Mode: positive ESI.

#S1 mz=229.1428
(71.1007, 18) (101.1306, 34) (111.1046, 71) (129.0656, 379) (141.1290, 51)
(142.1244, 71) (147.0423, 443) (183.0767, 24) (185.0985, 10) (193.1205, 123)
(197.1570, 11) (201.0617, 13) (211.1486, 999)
Mass differences fit 2 H2O to 193.1205. Tentative composition C12H21O4+. This scan alone may not settle the call. Much of the strong signal is not assigned to this ion. It comes off at 329 s.

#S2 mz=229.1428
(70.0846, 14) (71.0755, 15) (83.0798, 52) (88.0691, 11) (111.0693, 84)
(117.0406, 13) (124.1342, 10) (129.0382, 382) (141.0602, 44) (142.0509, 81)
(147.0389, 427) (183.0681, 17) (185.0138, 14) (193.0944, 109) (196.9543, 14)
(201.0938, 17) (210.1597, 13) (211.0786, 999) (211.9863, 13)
Tentative composition C12H21O4+. This scan alone may not settle the call. Much of the strong signal is not assigned to this ion. It comes off at 327 s.

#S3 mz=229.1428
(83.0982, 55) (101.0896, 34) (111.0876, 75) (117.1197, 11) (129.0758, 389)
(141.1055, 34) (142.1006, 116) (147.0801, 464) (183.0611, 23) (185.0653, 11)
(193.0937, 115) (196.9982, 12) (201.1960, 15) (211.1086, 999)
The ion is C12H21O4+. This scan alone may not settle the call. Much of the strong signal is not assigned to this ion. It comes off at 316 s.

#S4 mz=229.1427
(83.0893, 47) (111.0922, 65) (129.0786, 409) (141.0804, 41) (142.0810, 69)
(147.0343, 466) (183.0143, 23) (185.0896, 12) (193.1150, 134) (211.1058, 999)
The ion is C12H21O4+. This scan alone may not settle the call. Much of the strong signal is not assigned to this ion. It comes off at 325 s.

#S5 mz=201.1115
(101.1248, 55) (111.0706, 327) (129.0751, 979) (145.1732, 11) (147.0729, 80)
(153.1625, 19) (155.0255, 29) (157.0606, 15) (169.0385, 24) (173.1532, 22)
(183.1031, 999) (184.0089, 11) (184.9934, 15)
Tentative composition C10H17O4+. This scan alone may not settle the call. Much of the strong signal is not assigned to this ion. It comes off at 320 s.

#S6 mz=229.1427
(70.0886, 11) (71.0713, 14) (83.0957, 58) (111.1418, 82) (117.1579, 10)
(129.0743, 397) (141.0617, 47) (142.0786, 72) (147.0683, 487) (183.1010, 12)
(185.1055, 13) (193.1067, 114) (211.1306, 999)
Tentative composition C12H21O4+. This scan alone may not settle the call. It comes off at 331 s.

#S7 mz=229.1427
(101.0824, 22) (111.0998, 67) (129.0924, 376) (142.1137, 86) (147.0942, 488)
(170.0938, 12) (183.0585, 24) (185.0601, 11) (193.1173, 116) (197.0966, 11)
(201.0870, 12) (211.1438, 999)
Tentative composition C12H21O4+. This scan alone may not settle the call. Much of the strong signal is not assigned to this ion. It comes off at 318 s.

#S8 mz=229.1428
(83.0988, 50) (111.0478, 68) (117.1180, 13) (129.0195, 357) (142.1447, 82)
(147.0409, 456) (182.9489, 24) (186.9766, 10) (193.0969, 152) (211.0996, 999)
Tentative composition C12H21O4+. This scan alone may not settle the call. Much of the strong signal is not assigned to this ion. It comes off at 328 s.

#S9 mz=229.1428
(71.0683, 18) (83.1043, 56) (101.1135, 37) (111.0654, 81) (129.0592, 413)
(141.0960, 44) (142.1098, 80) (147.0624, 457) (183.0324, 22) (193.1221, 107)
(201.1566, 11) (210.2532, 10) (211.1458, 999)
Mass differences fit 2 H2O to 193.1221. The ion is C12H21O4+. This scan alone may not settle the call. Much of the strong signal is not assigned to this ion. It comes off at 323 s.

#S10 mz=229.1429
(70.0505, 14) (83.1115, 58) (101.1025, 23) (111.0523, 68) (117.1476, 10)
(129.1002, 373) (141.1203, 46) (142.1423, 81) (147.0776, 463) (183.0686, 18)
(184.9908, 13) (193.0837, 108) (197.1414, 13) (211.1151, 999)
Tentative composition C12H21O4+. This scan alone may not settle the call. Much of the strong signal is not assigned to this ion. It comes off at 324 s.

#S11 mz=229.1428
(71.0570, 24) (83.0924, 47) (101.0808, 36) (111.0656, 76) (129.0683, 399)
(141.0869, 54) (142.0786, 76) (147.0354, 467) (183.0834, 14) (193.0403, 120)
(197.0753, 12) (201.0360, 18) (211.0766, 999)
Tentative composition C12H21O4+. This scan alone may not settle the call. Much of the strong signal is not assigned to this ion. It comes off at 322 s.

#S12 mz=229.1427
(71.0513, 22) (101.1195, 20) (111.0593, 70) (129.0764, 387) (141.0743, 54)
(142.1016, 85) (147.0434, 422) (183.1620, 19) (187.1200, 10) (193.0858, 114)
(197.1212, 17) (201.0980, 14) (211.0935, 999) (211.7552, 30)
Tentative composition C12H21O4+. This scan alone may not settle the call. Much of the strong signal is not assigned to this ion. It comes off at 321 s.

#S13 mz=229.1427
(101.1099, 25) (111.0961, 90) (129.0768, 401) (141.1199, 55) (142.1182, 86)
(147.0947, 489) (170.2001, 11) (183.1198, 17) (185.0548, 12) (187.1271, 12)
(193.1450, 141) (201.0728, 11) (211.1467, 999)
Tentative composition C12H21O4+. This scan alone may not settle the call. Much of the strong signal is not assigned to this ion. It comes off at 330 s.

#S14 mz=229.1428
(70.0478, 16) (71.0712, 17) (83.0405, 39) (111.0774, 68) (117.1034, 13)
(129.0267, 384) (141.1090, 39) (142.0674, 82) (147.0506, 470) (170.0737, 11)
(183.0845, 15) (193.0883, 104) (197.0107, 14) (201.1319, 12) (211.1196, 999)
Tentative composition C12H21O4+. This scan alone may not settle the call. Much of the strong signal is not assigned to this ion. It comes off at 315 s.

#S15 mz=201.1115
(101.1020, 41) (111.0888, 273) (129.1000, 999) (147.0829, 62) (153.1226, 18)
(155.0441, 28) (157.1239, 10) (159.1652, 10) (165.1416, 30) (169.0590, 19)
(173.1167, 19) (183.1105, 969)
Tentative composition C10H17O4+. This scan alone may not settle the call. Much of the strong signal is not assigned to this ion. It comes off at 327 s.

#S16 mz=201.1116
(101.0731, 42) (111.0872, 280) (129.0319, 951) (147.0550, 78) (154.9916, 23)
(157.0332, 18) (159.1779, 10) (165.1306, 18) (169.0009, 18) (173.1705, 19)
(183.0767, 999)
Tentative composition C10H17O4+. This scan alone may not settle the call. Much of the strong signal is not assigned to this ion. It comes off at 323 s.

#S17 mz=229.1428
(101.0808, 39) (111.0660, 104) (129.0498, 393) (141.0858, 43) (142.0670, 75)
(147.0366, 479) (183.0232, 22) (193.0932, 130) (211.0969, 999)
The ion is C12H21O4+. This scan alone may not settle the call. Much of the strong signal is not assigned to this ion. It comes off at 320 s.

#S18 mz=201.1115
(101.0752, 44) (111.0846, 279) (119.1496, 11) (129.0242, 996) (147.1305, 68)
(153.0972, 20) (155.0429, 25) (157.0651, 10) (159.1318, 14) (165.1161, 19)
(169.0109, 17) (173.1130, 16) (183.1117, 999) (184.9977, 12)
Tentative composition C10H17O4+. This scan alone may not settle the call. Much of the strong signal is not assigned to this ion. It comes off at 331 s.

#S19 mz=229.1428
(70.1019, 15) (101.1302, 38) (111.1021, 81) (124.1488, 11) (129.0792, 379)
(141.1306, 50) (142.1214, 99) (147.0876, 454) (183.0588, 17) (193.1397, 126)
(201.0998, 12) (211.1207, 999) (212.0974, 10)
The ion is C12H21O4+. This scan alone may not settle the call. Much of the strong signal is not assigned to this ion. It comes off at 314 s.

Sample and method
Source: Homo sapiens
MS platform: LTQ Orbitrap Velos (Thermo Scientific)
Material: maternal plasma
Data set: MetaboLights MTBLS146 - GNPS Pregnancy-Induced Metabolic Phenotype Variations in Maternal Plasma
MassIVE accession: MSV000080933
